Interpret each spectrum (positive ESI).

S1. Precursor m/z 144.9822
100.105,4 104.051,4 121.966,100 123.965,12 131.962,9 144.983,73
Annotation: Tentative composition C2H7ClO3P+. This scan alone may not settle the call. Some main peaks are unassigned, so the spectrum may be mixed. It comes off at 13.5 min.

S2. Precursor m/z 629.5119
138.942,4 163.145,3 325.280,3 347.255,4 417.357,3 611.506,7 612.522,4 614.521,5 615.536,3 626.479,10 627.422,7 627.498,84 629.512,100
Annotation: Tentative composition C38H70NaO5+. This ion alone may not settle the call. It comes off at 13.3 min.

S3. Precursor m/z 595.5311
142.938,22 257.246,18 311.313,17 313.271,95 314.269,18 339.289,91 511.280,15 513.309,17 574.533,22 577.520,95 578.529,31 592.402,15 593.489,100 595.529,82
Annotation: Composition C37H71O5+; not identified further. Class: Glycerolipids. (p = 0.91). It comes off at 13.4 min.
Assigned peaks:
  257.246 = C16H33O2+
  313.271 = C19H37O3+
  339.289 = C21H39O3+
  577.520 = C37H69O4+ (H2O lost)
  595.529 = precursor

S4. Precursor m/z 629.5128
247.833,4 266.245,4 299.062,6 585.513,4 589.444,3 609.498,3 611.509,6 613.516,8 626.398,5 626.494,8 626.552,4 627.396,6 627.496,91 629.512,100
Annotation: Tentative composition C38H70NaO5+. This ion alone may not settle the call. It comes off at 13.4 min.

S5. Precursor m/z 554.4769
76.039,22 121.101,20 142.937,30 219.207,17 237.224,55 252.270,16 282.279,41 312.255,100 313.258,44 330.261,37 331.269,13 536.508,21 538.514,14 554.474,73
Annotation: Tentative composition C33H64NO5+. (p = 0.61). It comes off at 13.4 min.
Assigned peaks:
  76.039 = C2H6NO2+
  121.101 = C9H13+
  252.270 = C17H34N+
  282.279 = C18H36NO+
  312.255 = C18H34NO3+
  330.261 = C18H36NO4+
  554.474 = precursor
Chance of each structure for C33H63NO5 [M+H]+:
  Topostin B-553, CCCCCCCCCCCCCC(CC(=O)NCC(=O)O)OC(=O)CCCCCCCCCCCC(C)C (20%)
  2-(9-tetradecanoyloxyheptadecanoylamino)acetic acid, CCCCCCCCCCCCCC(=O)OC(CCCCCCCC)CCCCCCCC(=O)NCC(=O)O (6%)
  2-(9-undecanoyloxyicosanoylamino)acetic acid, CCCCCCCCCCCC(CCCCCCCC(=O)NCC(=O)O)OC(=O)CCCCCCCCCC (4%)
  2-(9-decanoyloxyhenicosanoylamino)acetic acid, CCCCCCCCCCCCC(CCCCCCCC(=O)NCC(=O)O)OC(=O)CCCCCCCCC (4%)
  2-(9-dodecanoyloxynonadecanoylamino)acetic acid, CCCCCCCCCCCC(=O)OC(CCCCCCCCCC)CCCCCCCC(=O)NCC(=O)O (3%)
  none of these (63%)

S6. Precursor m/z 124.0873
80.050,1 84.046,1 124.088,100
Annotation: Likely formula C6H9N3 ([M+H]+, ion C6H10N3+). It comes off at 13.3 min.

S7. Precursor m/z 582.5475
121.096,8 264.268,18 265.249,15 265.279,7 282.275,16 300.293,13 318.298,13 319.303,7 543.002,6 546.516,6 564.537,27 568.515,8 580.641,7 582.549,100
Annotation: A weak lead: Cer 36:1;O3, C36H71NO4, [M+H]+. It comes off at 13.3 min.

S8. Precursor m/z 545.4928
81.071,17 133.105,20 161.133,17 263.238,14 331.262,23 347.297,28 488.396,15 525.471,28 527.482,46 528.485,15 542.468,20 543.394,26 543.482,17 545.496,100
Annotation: Tentative composition C36H65O3+. This scan alone may not settle the call. It comes off at 13.7 min.

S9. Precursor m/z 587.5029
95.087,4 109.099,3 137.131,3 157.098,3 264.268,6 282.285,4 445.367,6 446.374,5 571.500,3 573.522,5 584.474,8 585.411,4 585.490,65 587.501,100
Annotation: Tentative composition C36H68NaO4+. This ion alone may not settle the call. It comes off at 13.3 min.

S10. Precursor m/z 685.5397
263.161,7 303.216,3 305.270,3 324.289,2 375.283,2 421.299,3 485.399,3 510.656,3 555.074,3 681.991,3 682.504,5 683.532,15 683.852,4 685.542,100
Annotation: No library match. No confident formula. It comes off at 13.7 min.

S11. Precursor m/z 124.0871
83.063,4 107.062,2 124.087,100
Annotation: Composition C6H10N3+; not identified further. This scan alone may not settle the call. It comes off at 13.3 min.

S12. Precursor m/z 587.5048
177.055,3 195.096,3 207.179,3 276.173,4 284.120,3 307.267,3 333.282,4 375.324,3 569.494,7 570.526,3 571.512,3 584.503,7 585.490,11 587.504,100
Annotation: Tentative composition C38H67O4+. This scan alone may not settle the call. It comes off at 13.5 min.

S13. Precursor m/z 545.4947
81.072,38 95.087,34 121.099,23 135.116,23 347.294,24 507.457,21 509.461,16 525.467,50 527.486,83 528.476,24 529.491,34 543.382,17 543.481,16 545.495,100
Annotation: Tentative composition C36H65O3+. This scan alone may not settle the call. It comes off at 13.7 min.

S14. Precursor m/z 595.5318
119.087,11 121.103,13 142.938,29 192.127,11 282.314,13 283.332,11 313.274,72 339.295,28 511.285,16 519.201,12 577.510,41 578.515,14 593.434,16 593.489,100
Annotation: Tentative composition C37H71O5+. Some main peaks are unassigned, so the spectrum may be mixed. It comes off at 13.4 min.

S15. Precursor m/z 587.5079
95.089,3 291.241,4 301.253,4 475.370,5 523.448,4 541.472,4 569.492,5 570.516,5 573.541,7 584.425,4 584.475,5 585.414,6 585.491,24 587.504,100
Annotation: Tentative composition C38H67O4+. This scan alone may not settle the call. It comes off at 13.5 min.

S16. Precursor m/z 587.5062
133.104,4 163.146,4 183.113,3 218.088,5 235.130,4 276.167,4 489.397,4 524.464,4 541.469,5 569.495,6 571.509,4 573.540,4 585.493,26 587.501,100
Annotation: Tentative composition C38H67O4+. This scan alone may not settle the call. It comes off at 13.5 min.

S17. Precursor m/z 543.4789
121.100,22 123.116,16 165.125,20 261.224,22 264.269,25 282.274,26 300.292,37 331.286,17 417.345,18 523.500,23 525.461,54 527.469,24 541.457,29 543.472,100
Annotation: Tentative composition C36H63O3+. This scan alone may not settle the call. Some main peaks are unassigned, so the spectrum may be mixed. It comes off at 13.3 min.

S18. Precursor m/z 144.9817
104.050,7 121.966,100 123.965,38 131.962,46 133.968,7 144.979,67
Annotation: Reads as inorganic or metal-containing ion. (p = 0.80). It comes off at 13.4 min.

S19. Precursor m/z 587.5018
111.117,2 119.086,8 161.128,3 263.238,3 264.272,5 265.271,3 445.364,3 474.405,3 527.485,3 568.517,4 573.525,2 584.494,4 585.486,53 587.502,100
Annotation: Tentative composition C38H67O4+. This scan alone may not settle the call. It comes off at 13.3 min.

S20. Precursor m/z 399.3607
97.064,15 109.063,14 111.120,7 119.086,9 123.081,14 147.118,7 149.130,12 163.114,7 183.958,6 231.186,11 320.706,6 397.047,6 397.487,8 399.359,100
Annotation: Likely formula C28H46O ([M+H]+, ion C28H47O+). It comes off at 13.3 min.

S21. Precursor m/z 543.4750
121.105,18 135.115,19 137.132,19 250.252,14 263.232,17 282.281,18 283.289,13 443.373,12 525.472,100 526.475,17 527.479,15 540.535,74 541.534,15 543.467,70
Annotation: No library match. No confident formula. Fragments with one fitting formula: 137.132 C10H17+. It comes off at 13.4 min.

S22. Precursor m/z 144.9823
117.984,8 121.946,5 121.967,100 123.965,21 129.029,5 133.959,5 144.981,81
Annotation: Tentative composition C2H7ClO3P+. This scan alone may not settle the call. Some main peaks are unassigned, so the spectrum may be mixed. It comes off at 13.5 min.

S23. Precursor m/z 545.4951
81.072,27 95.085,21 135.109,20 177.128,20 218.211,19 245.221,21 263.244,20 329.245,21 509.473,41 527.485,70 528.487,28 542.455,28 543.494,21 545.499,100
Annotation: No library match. Candidate ion formulas, none certain: C36H65O3+ (score 0.73, explains 44%). If right, neutral C36H64O3, [M+H]+. Assuming C36H65O3+: fragments: 527.485 C36H63O2+, 509.473 C36H61O+, 177.128 C12H17O+, 95.085 C7H11+. Precursor loses H2O to 527.485, 2 H2O to 509.473. It comes off at 13.8 min.

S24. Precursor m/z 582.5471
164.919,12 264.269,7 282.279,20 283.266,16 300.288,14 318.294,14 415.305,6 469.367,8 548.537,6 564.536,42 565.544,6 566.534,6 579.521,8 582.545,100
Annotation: A weak lead: Cer 36:1;O3, C36H71NO4, [M+H]+. (p = 0.65). It comes off at 13.4 min.
Assigned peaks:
  264.269 = C18H34N+
  282.279 = C18H36NO+
  300.288 = C18H38NO2+
  564.536 = C36H70NO3+ (H2O lost)
  582.545 = precursor

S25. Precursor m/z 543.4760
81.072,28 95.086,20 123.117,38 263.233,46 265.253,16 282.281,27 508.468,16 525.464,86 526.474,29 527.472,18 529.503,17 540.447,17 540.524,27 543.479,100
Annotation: Tentative composition C36H63O3+. This scan alone may not settle the call. It comes off at 13.4 min.

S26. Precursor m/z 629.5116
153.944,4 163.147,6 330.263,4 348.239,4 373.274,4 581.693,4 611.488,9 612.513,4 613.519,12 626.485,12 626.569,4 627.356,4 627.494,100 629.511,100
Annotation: Tentative composition C40H69O5+. This scan alone may not settle the call. It comes off at 13.4 min.

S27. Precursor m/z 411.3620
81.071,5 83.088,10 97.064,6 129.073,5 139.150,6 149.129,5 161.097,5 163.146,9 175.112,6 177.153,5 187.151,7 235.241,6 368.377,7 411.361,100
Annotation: Tentative composition C29H47O+. This scan alone may not settle the call. It comes off at 13.4 min.

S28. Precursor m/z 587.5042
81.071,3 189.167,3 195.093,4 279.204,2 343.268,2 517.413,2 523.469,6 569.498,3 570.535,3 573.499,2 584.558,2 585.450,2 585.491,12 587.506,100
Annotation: Tentative composition C38H67O4+. This scan alone may not settle the call. It comes off at 13.6 min.

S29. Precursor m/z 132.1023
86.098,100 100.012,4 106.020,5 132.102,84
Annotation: Composition C6H14NO2+; not identified further. It comes off at 13.7 min.

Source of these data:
Sample origin: Mus musculus
Acquired on: maXis
Preparation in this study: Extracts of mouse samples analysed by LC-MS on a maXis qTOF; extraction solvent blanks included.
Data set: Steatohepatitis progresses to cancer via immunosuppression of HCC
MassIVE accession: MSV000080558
